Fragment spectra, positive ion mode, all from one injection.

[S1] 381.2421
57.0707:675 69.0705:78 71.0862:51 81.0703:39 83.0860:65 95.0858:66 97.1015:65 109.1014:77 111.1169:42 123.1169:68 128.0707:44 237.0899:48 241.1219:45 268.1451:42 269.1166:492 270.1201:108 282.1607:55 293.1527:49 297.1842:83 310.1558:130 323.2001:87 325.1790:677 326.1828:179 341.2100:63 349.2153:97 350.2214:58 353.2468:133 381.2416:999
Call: Best ion formula, uncertain: C25H33O3+. RT = 14.0 min Collision energy 30.

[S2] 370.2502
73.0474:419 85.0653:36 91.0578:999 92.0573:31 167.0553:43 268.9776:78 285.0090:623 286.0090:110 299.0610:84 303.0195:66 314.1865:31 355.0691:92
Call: Reads as metal adduct ion. RT = 14.0 min Collision energy 30.

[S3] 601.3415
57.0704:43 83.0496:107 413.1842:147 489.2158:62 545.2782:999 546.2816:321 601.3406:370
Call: Low-mass fragments fit 83.0496 C5H7O+. Formula candidates: C32H49N4O5S+ (score 0.16, explains 77%). RT = 14.0 min Collision energy 30.

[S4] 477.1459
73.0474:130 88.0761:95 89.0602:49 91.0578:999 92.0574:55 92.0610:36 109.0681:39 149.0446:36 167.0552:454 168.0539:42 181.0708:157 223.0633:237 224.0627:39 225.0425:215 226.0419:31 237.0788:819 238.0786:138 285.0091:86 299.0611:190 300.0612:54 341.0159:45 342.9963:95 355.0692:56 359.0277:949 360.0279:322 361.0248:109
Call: Reads as siloxane background ion. RT = 14.0 min Collision energy 30.

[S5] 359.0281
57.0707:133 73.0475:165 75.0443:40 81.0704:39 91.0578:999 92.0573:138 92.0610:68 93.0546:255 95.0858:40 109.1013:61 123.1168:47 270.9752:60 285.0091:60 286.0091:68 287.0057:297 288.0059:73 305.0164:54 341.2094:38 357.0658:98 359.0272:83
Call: Low-mass fragments fit 109.1013 C8H13+, 93.0546 C3H9O3+. RT = 14.0 min Collision energy 30.

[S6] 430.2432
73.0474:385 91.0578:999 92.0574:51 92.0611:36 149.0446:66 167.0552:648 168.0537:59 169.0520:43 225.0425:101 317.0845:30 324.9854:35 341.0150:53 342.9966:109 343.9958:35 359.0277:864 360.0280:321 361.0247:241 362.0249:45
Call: Reads as metal adduct ion. The spectrum may be mixed. RT = 14.0 min Collision energy 30.

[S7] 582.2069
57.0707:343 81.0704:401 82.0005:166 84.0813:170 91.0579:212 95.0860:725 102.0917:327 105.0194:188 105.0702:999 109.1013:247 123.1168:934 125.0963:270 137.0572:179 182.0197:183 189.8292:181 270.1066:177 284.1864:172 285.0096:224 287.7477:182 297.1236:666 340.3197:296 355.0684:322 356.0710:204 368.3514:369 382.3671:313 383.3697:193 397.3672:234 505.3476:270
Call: Low-mass fragments fit 125.0963 C8H13O+, 109.1013 C8H13+, 105.0702 C8H9+, 102.0917 C5H12NO+, 95.0860 C7H11+, 84.0813 C5H10N+, 81.0704 C6H9+. Possible markers: 84.0813 (lysine or pipecolate immonium). RT = 14.0 min Collision energy 30.

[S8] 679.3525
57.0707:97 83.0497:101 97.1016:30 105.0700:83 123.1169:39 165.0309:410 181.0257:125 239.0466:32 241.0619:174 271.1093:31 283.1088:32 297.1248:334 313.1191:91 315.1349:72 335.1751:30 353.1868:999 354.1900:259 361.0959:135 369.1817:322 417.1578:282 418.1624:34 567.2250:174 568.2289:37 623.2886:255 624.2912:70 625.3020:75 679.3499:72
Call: Low-mass fragments fit 105.0700 C8H9+, 83.0497 C5H7O+. RT = 14.0 min Collision energy 30.

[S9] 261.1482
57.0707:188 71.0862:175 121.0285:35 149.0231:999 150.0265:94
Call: Tentatively MEHP, CCCCC(CC)COC(=O)c1ccccc1C(=O)O (C16H22O4, [M+H-H2O]+). Class: Benzene and substituted derivatives. RT = 14.0 min Collision energy 30.
Possible structures for C16H22O4 [M+H-H2O]+ (probability): MEHP, CCCCC(CC)COC(=O)c1ccccc1C(=O)O 0.65; Octyl hydrogen phthalate, CCCCCCCCOC(=O)c1ccccc1C(=O)O 0.09; none of these 0.26
Peak formulas, by exact mass: 57.0707 C4H9+; 71.0862 C5H11+; 149.0231 C8H5O3+

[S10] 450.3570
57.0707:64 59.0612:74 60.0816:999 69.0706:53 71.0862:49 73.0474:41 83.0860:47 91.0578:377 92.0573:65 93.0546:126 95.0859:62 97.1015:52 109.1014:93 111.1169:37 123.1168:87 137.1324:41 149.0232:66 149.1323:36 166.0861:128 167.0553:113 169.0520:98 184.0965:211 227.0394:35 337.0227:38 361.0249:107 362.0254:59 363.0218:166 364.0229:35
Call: Best ion formula, uncertain: C27H48NO4+. RT = 14.0 min Collision energy 30.
Peak formulas, by exact mass: 57.0707 C4H9+; 60.0816 C3H10N+; 69.0706 C5H9+; 71.0862 C5H11+; 83.0860 C6H11+; 93.0546 C3H9O3+; 95.0859 C7H11+; 97.1015 C7H13+; 109.1014 C8H13+; 137.1324 C10H17+; 149.0232 C8H5O3+; 166.0861 C9H12NO2+; 184.0965 C9H14NO3+

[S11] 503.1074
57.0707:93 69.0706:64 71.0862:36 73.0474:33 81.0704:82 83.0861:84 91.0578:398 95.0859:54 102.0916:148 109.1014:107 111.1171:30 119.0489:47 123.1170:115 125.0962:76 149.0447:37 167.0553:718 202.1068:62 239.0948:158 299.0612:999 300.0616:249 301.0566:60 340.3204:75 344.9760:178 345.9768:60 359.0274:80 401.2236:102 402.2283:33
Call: Low-mass fragments fit 125.0962 C8H13O+, 109.1014 C8H13+, 102.0916 C5H12NO+, 95.0859 C7H11+, 83.0861 C6H11+, 81.0704 C6H9+, 69.0706 C5H9+. RT = 14.0 min Collision energy 30.

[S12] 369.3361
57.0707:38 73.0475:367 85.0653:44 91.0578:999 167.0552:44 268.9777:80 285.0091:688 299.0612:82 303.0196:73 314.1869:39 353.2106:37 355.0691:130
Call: Reads as siloxane background ion. RT = 14.0 min Collision energy 30.

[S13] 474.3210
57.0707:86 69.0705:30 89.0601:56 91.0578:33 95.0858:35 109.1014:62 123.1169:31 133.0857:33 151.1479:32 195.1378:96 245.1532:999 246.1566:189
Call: Best ion formula, uncertain: C28H44NO5+. RT = 14.1 min Collision energy 30.
Peak formulas, by exact mass: 57.0707 C4H9+; 109.1014 C8H13+; 195.1378 C12H19O2+; 245.1532 C16H21O2+

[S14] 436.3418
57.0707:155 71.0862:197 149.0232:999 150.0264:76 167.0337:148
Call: Ion C26H46NO4+, likely [M+NH4]+ of C26H42O4; structure open. Class: Benzene and substituted derivatives. RT = 14.1 min Collision energy 30.
Possible structures for C26H42O4 [M+NH4]+ (probability): Dinonyl phthalate, CCCCCCCCCOC(=O)c1ccccc1C(=O)OCCCCCCCCC 0.11; Octyl decyl phthalate, CCCCCCCCCCOC(=O)c1ccccc1C(=O)OCCCCCCCC 0.05; 1-O-heptyl 2-O-undecyl benzene-1,2-dicarboxylate, CCCCCCCCCCCOC(=O)c1ccccc1C(=O)OCCCCCCC 0.04; bis(2-ethylheptyl) benzene-1,2-dicarboxylate, CCCCCC(CC)COC(=O)c1ccccc1C(=O)OCC(CC)CCCCC 0.03; none of these 0.77
Peak formulas, by exact mass: 57.0707 C4H9+; 71.0862 C5H11+; 149.0232 C8H5O3+; 167.0337 C8H7O4+

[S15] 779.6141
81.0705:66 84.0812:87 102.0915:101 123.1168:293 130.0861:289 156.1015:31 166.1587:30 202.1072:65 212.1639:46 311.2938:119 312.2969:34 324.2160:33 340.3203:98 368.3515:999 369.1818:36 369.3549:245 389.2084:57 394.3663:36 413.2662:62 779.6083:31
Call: Low-mass fragments fit 130.0861 C6H12NO2+, 102.0915 C5H12NO+, 84.0812 C5H10N+, 81.0705 C6H9+. RT = 14.1 min Collision energy 30.

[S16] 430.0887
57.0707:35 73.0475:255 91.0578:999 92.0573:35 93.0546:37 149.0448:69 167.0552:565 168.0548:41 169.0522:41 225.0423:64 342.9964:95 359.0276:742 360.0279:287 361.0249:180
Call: Low-mass fragments fit 149.0448 C5H9O5+. Formula candidates: C20H20N3O4S2+ (score 0.46, explains 62%). The spectrum may be mixed. RT = 14.1 min Collision energy 30.

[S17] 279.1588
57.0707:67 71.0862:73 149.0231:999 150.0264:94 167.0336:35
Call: Tentatively MEHP, CCCCC(CC)COC(=O)c1ccccc1C(=O)O (C16H22O4, [M+H]+). Class: Benzene and substituted derivatives. RT = 14.1 min Collision energy 30.
Possible structures for C16H22O4 [M+H]+ (probability): MEHP, CCCCC(CC)COC(=O)c1ccccc1C(=O)O 0.66; Octyl hydrogen phthalate, CCCCCCCCOC(=O)c1ccccc1C(=O)O 0.04; none of these 0.30
Peak formulas, by exact mass: 57.0707 C4H9+; 71.0862 C5H11+; 149.0231 C8H5O3+

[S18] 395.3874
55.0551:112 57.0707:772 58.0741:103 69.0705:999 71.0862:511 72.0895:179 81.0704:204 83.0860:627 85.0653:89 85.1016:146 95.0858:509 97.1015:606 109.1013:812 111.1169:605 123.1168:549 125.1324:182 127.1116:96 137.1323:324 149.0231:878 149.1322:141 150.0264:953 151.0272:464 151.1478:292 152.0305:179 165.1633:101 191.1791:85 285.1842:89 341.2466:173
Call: Ion C26H51O2+, likely [M+H]+ of C26H50O2; structure open. A better scan would help confirm this. RT = 14.1 min Collision energy 30.
Peak formulas, by exact mass: 55.0551 C4H7+; 57.0707 C4H9+; 69.0705 C5H9+; 71.0862 C5H11+; 81.0704 C6H9+; 83.0860 C6H11+; 85.0653 C5H9O+; 85.1016 C6H13+; 95.0858 C7H11+; 97.1015 C7H13+; 109.1013 C8H13+; 111.1169 C8H15+; 125.1324 C9H17+; 127.1116 C8H15O+; 137.1323 C10H17+; 149.1322 C11H17+; 151.1478 C11H19+; 165.1633 C12H21+; 191.1791 C14H23+

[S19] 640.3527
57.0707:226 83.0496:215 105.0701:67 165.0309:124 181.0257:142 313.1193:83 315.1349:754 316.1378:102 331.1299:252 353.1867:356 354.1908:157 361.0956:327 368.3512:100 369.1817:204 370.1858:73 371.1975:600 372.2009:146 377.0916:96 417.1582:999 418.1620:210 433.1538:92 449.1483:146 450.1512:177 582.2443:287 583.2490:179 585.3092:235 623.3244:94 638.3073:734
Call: Low-mass fragments fit 105.0701 C8H9+, 83.0496 C5H7O+. RT = 14.1 min Collision energy 30.

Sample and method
Organism or sample type: Cricetulus griseus
Instrument: Thermo Q Exactive Orbitrap
Extract: acidified chloroform/methanol (1:2)
Material: Golgi membrane from CHO cells
Sample: Golgi membrane sample; chromatography: Reversed phase; ACQUITY BEH C8 column (2.1 × 100 mm, 1.7 µm)
Title: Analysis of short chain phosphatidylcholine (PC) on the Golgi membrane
